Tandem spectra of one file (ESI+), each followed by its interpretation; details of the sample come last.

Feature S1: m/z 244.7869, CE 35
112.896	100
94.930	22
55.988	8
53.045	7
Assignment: Likely inorganic or metal-containing ion. A better scan would help confirm this. Estimated probability 0.78. RT 21.4 min.

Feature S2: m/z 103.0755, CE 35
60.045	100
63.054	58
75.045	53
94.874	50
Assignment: C5H11O2+; most likely C5H10O2 as [M+H]+. No structure assigned. Some main peaks are unassigned, so the spectrum may be mixed. RT 21.3 min.

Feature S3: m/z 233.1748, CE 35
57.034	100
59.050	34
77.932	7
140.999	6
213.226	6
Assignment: Tentative composition C12H25O4+. Estimated probability 0.89. RT 21.4 min.
Assigned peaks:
57.034 C3H5O+
59.050 C3H7O+
Possible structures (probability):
Tetrapropylene glycol, CC(O)COC(C)COC(C)COC(C)CO as [M+H-H2O]+: 0.06
3-[3-(3-prop-2-enoxypropoxy)propoxy]propan-1-ol, C=CCOCCCOCCCOCCCO as [M+H]+: 0.04
CC=COC(C)COCC(C)OCC(C)O as [M+H]+ (in silico): 0.04
not listed: 0.86

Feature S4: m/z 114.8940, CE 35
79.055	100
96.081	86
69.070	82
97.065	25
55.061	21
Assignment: Unknown. RT 21.3 min.

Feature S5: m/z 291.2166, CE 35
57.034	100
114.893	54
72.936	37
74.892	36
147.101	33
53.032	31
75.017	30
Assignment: Tentative composition C15H31O5+. Some main peaks are unassigned, so the spectrum may be mixed. RT 21.4 min.

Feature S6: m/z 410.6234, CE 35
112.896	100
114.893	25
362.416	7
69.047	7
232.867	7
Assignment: Likely inorganic or metal-containing ion. A better scan would help confirm this. Estimated probability 0.78. RT 21.4 min.

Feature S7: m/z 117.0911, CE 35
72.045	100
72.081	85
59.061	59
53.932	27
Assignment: Tentative composition C6H13O2+. Some main peaks are unassigned, so the spectrum may be mixed. RT 21.3 min.

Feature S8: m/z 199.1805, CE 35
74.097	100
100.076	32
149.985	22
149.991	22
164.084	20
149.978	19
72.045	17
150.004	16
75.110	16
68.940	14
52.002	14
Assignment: Tentative composition C11H23N2O+. Class: Organic carbonic acids and derivatives. Estimated probability 0.63. RT 21.4 min.
Assigned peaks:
72.045 C3H6NO+
74.097 C4H12N+
100.076 C5H10NO+
Possible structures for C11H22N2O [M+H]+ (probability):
3-cyclohexyl-1,1-diethylurea, CCN(CC)C(=O)NC1CCCCC1: 0.14
not listed: 0.86

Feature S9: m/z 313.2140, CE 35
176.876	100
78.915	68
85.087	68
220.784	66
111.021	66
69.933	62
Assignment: Ion formula C16H34KO3+; adduct and structure open. This ion alone may not settle the call. Some main peaks are unassigned, so the spectrum may be mixed. RT 21.4 min.

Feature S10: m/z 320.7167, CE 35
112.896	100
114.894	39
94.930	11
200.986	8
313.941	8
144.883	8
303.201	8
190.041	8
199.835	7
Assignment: Likely inorganic or metal-containing ion. A better scan would help confirm this. Estimated probability 0.78. RT 21.4 min.

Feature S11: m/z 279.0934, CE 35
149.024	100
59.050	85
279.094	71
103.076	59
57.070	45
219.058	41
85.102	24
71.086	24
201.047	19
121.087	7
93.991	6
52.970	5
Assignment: Tentative composition C18H16OP+. The spectrum may be mixed. RT 21.3 min.

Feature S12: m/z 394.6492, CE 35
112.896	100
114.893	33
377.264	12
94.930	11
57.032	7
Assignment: Likely inorganic or metal-containing ion. A better scan would help confirm this. Estimated probability 0.78. RT 21.4 min.

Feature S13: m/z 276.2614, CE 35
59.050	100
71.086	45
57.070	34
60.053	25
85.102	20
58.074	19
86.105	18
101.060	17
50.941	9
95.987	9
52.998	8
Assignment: C16H35O3+; most likely C16H34O3 as [M+H]+. No structure assigned. The selected precursor is its M+1 isotope peak. Estimated probability 0.91. RT 21.4 min.

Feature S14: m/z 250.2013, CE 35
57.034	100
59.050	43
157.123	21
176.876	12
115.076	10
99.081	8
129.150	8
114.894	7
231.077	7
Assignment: Tentative composition C12H28NO4+. Estimated probability 0.67. RT 21.3 min.
Assigned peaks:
57.034 C3H5O+
59.050 C3H7O+
99.081 C6H11O+
115.076 C6H11O2+
157.123 C9H17O2+
Possible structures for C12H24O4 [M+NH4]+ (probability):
C=CCOCC(C)OCC(C)OCC(C)O: 0.31
2-[2-(2-prop-2-enoxypropoxy)propoxy]propan-1-ol, C=CCOC(C)COC(C)COC(C)CO: 0.05
not listed: 0.64

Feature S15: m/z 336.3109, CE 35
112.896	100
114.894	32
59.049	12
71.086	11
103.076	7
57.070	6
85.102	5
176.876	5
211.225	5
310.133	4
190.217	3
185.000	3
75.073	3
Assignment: Tentative composition C18H42NO4+. Some main peaks are unassigned, so the spectrum may be mixed. The spectrum may be mixed. RT 21.4 min.

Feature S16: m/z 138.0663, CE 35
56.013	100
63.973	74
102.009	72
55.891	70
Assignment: Ion formula C6H8N3O+; adduct and structure open. Some main peaks are unassigned, so the spectrum may be mixed. RT 21.4 min.

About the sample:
Organism: Vibrio cholerae
MS platform: Thermo Fusion Orbitrap
Material: bacterial cells
Method: hilic pos
Strain: N16961 background
This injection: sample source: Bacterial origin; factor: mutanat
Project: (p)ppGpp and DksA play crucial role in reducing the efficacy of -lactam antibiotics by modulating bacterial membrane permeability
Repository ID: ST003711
